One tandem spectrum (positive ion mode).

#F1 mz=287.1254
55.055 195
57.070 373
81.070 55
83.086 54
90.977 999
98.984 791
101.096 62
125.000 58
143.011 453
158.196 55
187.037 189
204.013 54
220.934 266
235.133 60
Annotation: Best ion formula, uncertain: C10H24O7P+. Confidence 0.59. tR 2.8 min.
Ranked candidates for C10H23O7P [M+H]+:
- butyl 2-[2-(2-hydroxyethoxy)ethoxy]ethyl hydrogen phosphate, CCCCOP(=O)(O)OCCOCCOCCO, p=0.34
- 2-octoxyperoxyethyl dihydrogen phosphate, CCCCCCCCOOOCCOP(=O)(O)O, p=0.05
- something else, p=0.61
Peak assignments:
- 55.055: C4H7+
- 57.070: C4H9+
- 81.070: C6H9+
- 83.086: C6H11+
- 98.984: H4O4P+
- 101.096: C6H13O+
- 125.000: C2H6O4P+
- 143.011: C2H8O5P+
- 187.037: C4H12O6P+

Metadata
Sample origin: Mus sp.
Mass spectrometer: Q Exactive
Sample: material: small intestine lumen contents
Data set: Mice GI lumen contents
Accession: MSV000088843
